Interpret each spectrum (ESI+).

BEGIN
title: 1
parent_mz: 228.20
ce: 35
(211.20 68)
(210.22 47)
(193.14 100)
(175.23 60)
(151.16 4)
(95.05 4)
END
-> Best ion formula, uncertain: C13H26NO2+. This scan alone may not settle the call. Retention 33.0 min.

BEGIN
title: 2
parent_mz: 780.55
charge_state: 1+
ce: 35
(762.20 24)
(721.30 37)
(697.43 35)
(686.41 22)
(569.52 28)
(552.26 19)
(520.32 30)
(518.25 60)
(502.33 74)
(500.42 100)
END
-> A weak lead: PC 36:5, C44H79NO8P, [M]+. Retention 33.0 min.

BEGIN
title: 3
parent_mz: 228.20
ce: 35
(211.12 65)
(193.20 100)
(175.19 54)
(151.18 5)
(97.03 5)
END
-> Best ion formula, uncertain: C13H26NO2+. This scan alone may not settle the call. Retention 33.0 min.

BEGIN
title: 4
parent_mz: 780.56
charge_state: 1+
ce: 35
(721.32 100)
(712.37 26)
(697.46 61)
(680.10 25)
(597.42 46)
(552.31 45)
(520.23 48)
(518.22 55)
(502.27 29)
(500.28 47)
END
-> Best ion formula, uncertain: C42H80NNaO8P+. Another ion of the same compound would help confirm this. Retention 33.0 min.

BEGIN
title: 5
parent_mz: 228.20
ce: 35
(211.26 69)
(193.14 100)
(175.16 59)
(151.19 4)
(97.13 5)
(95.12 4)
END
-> Best ion formula, uncertain: C13H26NO2+. This scan alone may not settle the call. Retention 33.1 min.

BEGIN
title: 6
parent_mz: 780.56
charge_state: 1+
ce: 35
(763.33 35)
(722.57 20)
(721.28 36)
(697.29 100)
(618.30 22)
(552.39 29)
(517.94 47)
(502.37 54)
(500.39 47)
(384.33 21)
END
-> Best ion formula, uncertain: C42H80NNaO8P+. Another ion of the same compound would help confirm this. Retention 33.1 min.

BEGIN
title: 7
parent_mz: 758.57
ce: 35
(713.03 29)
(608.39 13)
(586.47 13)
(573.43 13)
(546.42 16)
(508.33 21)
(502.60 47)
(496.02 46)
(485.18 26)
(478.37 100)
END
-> Best ion formula, uncertain: C42H81NO8P+. This scan alone may not settle the call. Retention 33.1 min.

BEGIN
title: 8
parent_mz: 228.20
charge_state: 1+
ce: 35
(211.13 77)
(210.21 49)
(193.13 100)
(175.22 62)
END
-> Best ion formula, uncertain: C13H26NO2+. This scan alone may not settle the call. Retention 33.1 min.

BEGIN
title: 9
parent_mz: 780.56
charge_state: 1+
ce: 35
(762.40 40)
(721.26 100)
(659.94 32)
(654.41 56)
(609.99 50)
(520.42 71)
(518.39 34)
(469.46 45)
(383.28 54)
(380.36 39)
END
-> Best ion formula, uncertain: C42H80NNaO8P+. Another ion of the same compound would help confirm this. Retention 33.1 min.

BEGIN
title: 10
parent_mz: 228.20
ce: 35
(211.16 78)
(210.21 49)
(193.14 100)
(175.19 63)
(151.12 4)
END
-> Best ion formula, uncertain: C13H26NO2+. This scan alone may not settle the call. Retention 33.1 min.

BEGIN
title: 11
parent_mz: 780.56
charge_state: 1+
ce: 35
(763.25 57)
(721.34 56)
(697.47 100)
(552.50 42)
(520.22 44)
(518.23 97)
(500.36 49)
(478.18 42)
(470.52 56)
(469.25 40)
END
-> Best ion formula, uncertain: C42H80NNaO8P+. Another ion of the same compound would help confirm this. Retention 33.1 min.

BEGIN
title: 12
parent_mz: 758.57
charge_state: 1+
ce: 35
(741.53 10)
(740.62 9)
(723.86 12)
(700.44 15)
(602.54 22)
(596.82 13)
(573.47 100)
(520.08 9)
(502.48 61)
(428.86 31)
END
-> Best ion formula, uncertain: C42H81NO8P+. This scan alone may not settle the call. Retention 33.1 min.

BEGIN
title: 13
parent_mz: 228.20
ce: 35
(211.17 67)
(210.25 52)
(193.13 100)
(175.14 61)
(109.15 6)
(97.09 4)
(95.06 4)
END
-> Best ion formula, uncertain: C13H26NO2+. This scan alone may not settle the call. Retention 33.1 min.

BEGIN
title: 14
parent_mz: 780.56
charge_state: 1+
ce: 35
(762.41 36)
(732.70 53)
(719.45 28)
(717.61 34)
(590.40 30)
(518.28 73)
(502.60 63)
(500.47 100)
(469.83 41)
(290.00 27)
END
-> Best ion formula, uncertain: C42H80NNaO8P+. Another ion of the same compound would help confirm this. Retention 33.1 min.

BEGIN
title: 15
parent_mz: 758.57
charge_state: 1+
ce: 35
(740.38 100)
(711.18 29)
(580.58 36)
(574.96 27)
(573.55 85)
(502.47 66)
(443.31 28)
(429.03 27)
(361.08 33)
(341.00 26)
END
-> Best ion formula, uncertain: C42H81NO8P+. This scan alone may not settle the call. Retention 33.2 min.

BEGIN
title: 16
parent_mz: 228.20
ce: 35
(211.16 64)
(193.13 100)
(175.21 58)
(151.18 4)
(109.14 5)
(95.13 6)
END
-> Best ion formula, uncertain: C13H26NO2+. This scan alone may not settle the call. Retention 33.2 min.

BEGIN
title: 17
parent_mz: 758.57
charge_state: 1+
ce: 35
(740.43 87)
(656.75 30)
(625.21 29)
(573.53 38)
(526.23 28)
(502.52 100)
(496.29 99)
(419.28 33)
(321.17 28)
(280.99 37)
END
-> Best ion formula, uncertain: C42H81NO8P+. This scan alone may not settle the call. Retention 33.2 min.

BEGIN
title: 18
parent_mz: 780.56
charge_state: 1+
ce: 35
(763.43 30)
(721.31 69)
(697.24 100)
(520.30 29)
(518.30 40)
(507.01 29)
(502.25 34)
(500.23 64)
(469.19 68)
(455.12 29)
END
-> Best ion formula, uncertain: C42H80NNaO8P+. Another ion of the same compound would help confirm this. Retention 33.2 min.

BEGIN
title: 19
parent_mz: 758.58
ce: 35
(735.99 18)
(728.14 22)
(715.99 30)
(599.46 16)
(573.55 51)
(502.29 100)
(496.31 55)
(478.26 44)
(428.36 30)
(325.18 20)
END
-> Best ion formula, uncertain: C42H81NO8P+. Retention 33.2 min.

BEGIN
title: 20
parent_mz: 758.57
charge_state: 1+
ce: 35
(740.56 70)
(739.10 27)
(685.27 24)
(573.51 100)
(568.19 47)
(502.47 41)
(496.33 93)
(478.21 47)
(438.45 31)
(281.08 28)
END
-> Best ion formula, uncertain: C42H81NO8P+. This scan alone may not settle the call. Retention 33.3 min.

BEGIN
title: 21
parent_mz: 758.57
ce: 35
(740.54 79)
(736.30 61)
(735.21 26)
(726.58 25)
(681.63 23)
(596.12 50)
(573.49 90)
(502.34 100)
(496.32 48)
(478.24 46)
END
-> Best ion formula, uncertain: C42H81NO8P+. This scan alone may not settle the call. Retention 33.3 min.

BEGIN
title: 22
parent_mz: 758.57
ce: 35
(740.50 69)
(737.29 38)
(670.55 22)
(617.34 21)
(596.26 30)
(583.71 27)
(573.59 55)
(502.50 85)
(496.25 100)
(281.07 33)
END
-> Best ion formula, uncertain: C42H81NO8P+. This scan alone may not settle the call. Retention 33.3 min.

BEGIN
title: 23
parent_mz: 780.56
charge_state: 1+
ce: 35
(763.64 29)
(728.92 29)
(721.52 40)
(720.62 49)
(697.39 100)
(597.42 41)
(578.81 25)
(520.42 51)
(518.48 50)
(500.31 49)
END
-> Best ion formula, uncertain: C42H80NNaO8P+. Another ion of the same compound would help confirm this. Retention 33.3 min.

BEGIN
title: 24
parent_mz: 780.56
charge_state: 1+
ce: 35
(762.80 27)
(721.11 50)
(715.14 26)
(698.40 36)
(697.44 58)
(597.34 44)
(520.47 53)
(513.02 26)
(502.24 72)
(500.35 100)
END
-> Best ion formula, uncertain: C42H80NNaO8P+. Another ion of the same compound would help confirm this. Retention 33.4 min.

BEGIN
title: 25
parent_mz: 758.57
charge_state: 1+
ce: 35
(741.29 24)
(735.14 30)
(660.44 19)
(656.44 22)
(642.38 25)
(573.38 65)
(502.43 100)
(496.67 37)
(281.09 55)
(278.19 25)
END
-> Best ion formula, uncertain: C42H81NO8P+. This scan alone may not settle the call. Retention 33.4 min.

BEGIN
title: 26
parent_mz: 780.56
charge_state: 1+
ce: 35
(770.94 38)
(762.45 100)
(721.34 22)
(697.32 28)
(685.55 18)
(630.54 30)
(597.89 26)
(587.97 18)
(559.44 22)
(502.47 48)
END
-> Best ion formula, uncertain: C42H80NNaO8P+. Another ion of the same compound would help confirm this. Retention 33.4 min.

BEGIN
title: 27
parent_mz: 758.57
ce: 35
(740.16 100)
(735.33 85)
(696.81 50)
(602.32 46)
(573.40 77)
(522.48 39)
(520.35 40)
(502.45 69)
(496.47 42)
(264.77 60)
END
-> Best ion formula, uncertain: C42H81NO8P+. Retention 33.4 min.

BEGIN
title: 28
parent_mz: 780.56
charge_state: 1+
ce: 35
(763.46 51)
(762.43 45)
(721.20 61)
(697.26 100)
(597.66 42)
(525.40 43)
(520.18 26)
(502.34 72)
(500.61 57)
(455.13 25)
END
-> Best ion formula, uncertain: C42H80NNaO8P+. Another ion of the same compound would help confirm this. Retention 33.5 min.

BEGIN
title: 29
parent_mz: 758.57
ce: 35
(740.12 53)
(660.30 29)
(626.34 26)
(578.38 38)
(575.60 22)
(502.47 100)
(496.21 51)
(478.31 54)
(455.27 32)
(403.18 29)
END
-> Best ion formula, uncertain: C42H81NO8P+. This scan alone may not settle the call. Retention 33.5 min.

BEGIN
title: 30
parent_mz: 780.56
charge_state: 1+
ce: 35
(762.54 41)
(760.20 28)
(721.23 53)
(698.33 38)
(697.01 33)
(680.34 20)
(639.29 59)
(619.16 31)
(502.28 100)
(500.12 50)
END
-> Best ion formula, uncertain: C42H80NNaO8P+. Another ion of the same compound would help confirm this. Retention 33.5 min.

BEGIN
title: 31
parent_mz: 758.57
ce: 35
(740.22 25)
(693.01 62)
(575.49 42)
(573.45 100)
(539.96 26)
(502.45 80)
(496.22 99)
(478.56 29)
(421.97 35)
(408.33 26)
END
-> Best ion formula, uncertain: C42H81NO8P+. This scan alone may not settle the call. Retention 33.5 min.

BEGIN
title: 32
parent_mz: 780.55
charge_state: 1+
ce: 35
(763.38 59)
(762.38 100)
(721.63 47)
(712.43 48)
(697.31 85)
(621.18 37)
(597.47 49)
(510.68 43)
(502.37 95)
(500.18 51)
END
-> Best ion formula, uncertain: C42H80NNaO8P+. Another ion of the same compound would help confirm this. Retention 33.5 min.

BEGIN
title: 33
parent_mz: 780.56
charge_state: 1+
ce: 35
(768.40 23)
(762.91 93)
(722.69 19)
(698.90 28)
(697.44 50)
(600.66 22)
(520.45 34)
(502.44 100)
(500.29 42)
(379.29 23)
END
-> Best ion formula, uncertain: C42H80NNaO8P+. Another ion of the same compound would help confirm this. Retention 33.6 min.

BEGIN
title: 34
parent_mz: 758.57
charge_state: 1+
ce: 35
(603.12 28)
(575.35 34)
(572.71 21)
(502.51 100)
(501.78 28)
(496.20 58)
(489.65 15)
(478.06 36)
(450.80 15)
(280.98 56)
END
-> A weak lead: PC 34:2, C42H80NO8P, [M+H]+. Retention 33.6 min.

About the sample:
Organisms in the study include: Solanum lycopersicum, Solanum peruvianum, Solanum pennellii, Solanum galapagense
Instrument: LTQ-FT (Thermo Fisher Scientific)
Run details: tissue: fruit; organism: Solanum habrochaites; cultivar: LA1777
Project: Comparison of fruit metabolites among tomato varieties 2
